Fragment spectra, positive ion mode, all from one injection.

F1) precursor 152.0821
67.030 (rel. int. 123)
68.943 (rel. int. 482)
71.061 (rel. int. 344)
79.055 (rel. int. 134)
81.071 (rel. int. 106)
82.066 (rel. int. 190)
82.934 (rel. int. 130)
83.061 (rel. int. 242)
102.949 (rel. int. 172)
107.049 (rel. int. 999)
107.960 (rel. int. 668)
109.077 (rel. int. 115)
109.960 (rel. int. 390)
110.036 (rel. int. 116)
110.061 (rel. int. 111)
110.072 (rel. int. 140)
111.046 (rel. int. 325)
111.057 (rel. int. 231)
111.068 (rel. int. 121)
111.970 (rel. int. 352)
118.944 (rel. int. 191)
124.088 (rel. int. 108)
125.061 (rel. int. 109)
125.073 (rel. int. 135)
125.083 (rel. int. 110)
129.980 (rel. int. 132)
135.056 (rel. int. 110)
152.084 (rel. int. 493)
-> Tentative composition C7H10N3O+. A better scan would help confirm this. Observed at 8.8 min.

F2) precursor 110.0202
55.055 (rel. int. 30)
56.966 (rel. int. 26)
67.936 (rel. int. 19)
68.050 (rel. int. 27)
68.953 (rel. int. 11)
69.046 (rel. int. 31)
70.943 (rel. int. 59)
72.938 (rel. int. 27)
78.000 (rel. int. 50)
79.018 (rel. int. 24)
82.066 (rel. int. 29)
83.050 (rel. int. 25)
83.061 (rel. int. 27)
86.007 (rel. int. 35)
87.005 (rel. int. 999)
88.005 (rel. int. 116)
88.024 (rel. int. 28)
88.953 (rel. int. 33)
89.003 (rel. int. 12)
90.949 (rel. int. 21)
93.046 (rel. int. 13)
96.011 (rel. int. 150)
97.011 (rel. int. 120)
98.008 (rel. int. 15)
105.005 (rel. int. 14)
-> Probably not a sample metabolite as such: magnesium adduct ion, MgC2H4N3O+. A better scan would help confirm this. Observed at 8.8 min.

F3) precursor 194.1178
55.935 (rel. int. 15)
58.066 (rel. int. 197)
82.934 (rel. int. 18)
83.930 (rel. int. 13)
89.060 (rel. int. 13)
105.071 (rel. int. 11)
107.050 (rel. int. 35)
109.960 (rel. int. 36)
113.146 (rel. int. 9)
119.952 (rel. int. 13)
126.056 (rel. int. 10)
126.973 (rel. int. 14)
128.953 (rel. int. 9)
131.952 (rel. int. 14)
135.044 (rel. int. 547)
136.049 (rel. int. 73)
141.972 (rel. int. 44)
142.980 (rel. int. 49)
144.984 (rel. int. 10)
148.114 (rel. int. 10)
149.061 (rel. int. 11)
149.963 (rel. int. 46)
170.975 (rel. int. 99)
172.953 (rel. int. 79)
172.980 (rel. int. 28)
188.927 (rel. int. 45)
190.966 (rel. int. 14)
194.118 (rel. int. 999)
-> Ion C11H16NO2+, likely [M+H]+ of C11H15NO2; structure open. A better scan would help confirm this. Observed at 8.9 min.
Peak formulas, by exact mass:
  194.118 C11H16NO2+ precursor
  135.044 C8H7O2+
  107.050 C7H7O+
  58.066 C3H8N+

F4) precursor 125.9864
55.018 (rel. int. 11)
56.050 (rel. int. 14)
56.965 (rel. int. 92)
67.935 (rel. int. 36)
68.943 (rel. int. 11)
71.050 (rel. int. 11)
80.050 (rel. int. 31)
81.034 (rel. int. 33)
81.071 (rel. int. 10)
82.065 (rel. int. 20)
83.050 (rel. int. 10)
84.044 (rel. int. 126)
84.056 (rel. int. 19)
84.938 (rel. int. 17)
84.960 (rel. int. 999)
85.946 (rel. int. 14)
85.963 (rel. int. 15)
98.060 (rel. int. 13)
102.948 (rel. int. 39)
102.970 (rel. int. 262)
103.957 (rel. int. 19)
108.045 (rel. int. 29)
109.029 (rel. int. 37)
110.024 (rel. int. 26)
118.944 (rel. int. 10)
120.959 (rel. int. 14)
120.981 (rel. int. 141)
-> Probably not a sample metabolite as such: calcium adduct ion, CaC3H4NO2+. Observed at 8.9 min.

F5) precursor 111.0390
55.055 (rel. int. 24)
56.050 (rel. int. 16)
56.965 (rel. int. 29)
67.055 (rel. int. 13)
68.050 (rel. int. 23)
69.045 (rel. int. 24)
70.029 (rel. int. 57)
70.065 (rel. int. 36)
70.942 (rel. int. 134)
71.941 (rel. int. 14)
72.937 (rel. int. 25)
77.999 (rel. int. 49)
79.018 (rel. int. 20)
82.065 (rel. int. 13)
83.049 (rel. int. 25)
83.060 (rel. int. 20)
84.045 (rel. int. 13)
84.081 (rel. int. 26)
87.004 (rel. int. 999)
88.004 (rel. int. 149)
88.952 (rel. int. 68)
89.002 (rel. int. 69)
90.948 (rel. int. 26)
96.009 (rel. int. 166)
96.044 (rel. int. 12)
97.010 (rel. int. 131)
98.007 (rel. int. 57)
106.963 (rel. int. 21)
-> Not annotated. Observed at 8.9 min.

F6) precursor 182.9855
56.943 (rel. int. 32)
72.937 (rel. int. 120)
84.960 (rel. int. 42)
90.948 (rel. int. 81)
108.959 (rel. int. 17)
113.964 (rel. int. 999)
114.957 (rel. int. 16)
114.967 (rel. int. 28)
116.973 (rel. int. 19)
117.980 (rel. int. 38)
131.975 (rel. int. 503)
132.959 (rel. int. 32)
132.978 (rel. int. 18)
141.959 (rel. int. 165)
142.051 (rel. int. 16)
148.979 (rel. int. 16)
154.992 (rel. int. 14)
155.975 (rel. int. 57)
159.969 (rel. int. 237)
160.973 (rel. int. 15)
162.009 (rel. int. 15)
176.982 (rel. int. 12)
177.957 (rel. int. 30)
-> Likely inorganic or metal-containing ion. Observed at 8.9 min.

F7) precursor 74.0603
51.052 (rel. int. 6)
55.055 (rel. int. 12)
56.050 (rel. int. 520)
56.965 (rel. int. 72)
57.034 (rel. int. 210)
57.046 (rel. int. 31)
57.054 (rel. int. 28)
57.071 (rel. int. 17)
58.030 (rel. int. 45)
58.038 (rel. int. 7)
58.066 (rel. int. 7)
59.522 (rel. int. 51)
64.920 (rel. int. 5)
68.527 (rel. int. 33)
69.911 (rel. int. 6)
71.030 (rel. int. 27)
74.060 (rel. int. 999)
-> Ion C3H8NO+, likely [M+H]+ of C3H7NO; structure open. Observed at 8.9 min.
Possible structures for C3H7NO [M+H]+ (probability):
  Aminoacetone, CC(=O)CN (26%)
  Propanamide, CCC(N)=O (4%)
  3-Aminopropanal, NCCC=O (3%)
  not listed (67%)
Peak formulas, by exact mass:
  74.060 C3H8NO+ precursor
  58.030 C2H4NO+
  57.034 C3H5O+
  56.050 C3H6N+

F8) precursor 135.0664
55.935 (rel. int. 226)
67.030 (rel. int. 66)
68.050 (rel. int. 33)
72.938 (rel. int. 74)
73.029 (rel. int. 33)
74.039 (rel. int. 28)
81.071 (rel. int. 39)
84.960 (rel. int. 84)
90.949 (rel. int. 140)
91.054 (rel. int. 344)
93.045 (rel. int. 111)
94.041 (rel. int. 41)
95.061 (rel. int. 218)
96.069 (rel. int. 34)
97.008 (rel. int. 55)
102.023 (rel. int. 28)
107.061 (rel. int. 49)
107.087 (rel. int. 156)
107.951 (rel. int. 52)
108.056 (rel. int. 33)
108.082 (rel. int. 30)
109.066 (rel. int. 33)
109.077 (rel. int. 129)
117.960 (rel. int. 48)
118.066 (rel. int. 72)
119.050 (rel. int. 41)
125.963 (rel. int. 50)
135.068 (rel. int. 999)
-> Ion C6H7N4+, likely [M+H]+ of C6H6N4; structure open. Observed at 8.9 min.

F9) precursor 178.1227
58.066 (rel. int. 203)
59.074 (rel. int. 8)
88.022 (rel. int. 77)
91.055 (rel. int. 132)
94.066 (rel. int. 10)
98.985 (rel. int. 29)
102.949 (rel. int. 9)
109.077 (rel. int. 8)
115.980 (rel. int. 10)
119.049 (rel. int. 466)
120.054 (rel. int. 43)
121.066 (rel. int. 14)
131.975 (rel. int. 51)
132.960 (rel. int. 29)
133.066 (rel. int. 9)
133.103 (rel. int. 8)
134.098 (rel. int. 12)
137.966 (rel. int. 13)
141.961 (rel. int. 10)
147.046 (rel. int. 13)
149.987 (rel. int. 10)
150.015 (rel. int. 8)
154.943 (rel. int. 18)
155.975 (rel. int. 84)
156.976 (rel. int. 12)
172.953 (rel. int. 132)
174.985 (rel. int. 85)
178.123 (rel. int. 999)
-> Ion C11H16NO+, likely [M+H]+ of C11H15NO; structure open. Observed at 9.0 min.
Peak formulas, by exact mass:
  178.123 C11H16NO+ precursor
  119.049 C8H7O+
  91.055 C7H7+
  58.066 C3H8N+

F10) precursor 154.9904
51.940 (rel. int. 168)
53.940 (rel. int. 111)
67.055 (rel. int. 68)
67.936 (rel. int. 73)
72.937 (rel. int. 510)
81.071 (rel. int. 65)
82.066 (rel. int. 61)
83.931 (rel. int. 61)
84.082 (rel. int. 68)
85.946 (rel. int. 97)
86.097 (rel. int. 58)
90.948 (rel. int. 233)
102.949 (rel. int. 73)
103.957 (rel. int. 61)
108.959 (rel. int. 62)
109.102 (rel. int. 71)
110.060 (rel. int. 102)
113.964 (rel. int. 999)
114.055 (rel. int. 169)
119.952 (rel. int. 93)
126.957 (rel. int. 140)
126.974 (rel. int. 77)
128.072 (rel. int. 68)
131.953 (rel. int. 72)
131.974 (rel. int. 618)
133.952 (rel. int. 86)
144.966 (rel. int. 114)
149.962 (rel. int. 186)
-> Likely inorganic or metal-containing ion. Observed at 9.0 min.

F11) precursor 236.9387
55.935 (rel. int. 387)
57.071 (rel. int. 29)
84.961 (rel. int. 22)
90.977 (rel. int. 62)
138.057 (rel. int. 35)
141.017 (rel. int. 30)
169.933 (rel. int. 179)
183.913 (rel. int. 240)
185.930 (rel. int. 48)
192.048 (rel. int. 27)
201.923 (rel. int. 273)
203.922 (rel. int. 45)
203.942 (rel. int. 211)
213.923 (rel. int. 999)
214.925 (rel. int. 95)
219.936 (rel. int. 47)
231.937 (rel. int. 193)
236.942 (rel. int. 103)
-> Likely inorganic or metal-containing ion. Observed at 9.0 min.

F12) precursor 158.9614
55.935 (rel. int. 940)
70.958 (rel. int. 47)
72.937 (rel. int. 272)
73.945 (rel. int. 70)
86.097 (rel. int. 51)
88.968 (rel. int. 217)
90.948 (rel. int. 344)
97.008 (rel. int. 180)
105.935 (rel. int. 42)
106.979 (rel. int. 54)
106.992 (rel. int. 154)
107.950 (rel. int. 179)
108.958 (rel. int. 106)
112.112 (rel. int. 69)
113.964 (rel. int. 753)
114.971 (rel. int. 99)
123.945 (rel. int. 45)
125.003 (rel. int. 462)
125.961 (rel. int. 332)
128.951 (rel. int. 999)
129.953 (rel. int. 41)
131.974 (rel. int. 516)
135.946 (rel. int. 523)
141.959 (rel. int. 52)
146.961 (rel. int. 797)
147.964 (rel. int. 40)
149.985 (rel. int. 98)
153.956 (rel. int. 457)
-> Likely inorganic or metal-containing ion. Observed at 9.0 min.

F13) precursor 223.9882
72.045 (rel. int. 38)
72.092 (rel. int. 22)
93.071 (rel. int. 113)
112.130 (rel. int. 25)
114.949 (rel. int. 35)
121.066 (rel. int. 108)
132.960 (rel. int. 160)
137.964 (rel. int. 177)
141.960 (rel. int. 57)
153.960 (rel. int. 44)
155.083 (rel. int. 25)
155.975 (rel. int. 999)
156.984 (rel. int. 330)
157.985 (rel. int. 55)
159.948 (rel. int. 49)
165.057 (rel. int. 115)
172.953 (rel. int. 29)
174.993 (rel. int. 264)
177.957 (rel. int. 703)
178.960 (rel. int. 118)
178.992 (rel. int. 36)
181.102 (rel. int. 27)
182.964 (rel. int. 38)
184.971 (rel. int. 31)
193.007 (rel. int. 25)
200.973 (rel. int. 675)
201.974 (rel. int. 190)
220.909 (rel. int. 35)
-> Likely inorganic or metal-containing ion. Observed at 9.0 min.

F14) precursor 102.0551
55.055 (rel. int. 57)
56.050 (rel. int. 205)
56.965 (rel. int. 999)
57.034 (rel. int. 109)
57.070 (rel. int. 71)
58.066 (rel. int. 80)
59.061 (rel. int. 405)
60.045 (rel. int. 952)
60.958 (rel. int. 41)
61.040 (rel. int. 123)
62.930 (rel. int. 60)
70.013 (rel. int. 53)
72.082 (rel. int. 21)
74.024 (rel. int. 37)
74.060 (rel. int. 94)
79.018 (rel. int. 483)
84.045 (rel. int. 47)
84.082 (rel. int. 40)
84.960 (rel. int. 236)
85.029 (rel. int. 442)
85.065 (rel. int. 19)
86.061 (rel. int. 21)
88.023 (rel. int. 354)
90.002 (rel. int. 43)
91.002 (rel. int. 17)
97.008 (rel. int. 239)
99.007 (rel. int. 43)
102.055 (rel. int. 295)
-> Composition C4H8NO2+; not identified further. Much of the strong signal is not assigned to this ion. Observed at 9.0 min.

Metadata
Mass spectrometer: Q-Exactive
This injection: run type: blank
Data set: Mouse Fecal Metabolites
Keywords: Mouse, Fecal, Feces
Accession: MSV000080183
